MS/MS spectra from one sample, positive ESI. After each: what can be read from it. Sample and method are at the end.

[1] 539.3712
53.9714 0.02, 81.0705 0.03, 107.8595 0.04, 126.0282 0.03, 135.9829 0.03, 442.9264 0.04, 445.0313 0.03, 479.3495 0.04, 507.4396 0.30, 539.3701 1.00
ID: Ion formula C32H52NaO5+; adduct and structure open. Another ion of the same compound would help confirm this. Observed at 862 s.

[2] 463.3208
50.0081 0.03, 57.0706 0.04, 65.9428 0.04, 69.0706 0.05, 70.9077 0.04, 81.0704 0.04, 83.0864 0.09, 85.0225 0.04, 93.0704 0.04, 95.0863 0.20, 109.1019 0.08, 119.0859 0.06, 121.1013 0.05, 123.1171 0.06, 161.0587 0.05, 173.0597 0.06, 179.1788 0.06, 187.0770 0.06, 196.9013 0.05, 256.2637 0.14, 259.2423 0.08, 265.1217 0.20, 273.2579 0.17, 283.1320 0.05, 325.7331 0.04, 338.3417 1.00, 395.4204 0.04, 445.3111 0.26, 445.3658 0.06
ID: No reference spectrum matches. No confident formula. Losses from the precursor: H2O to 445.3111. By mass alone: 123.1171 C9H15+, 119.0859 C9H11+, 109.1019 C8H13+, 95.0863 C7H11+, 83.0864 C6H11+. Observed at 865 s.

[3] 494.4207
55.0552 0.17 C4H7+, 57.0709 0.21 C4H9+, 67.0551 0.13 C5H7+, 69.0708 0.21 C5H9+, 71.0864 0.13 C5H11+, 81.0706 0.78 C6H9+, 83.0863 0.37 C6H11+, 93.0704 0.17 C7H9+, 95.0862 1.00 C7H11+, 97.1018 0.33 C7H13+, 107.0860 0.39 C8H11+, 109.1017 0.85 C8H13+, 111.1174 0.19 C8H15+, 117.0550 0.67 C5H9O3+, 119.0860 0.16 C9H11+, 121.1016 0.62 C9H13+, 123.1171 0.46 C9H15+, 135.0655 0.65 C5H11O4+, 135.1169 0.47 C10H15+, 137.1328 0.17 C10H17+, 147.1171 0.15 C11H15+, 149.1328 0.68 C11H17+, 161.1330 0.23 C12H17+, 163.1484 0.38 C12H19+, 175.1482 0.18 C13H19+, 177.1640 0.15 C13H21+, 189.1642 0.19 C14H21+, 191.1792 0.16, 193.1954 0.14 C14H25+, 203.1795 0.23 C15H23+, 217.1954 0.42 C16H25+, 219.2111 0.24 C16H27+, 231.2114 0.16 C17H27+, 233.2268 0.17 C17H29+, 287.2729 0.17, 343.3361 0.67
ID: Ion formula probably C30H56NO4+. (p = 0.80). Observed at 865 s.

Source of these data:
Organism or sample type: Halapricum desulfurican
Mass spectrometer: Q Exactive
Material: archaeal cells, intact polar lipids
Strain: HSR12-1
Title: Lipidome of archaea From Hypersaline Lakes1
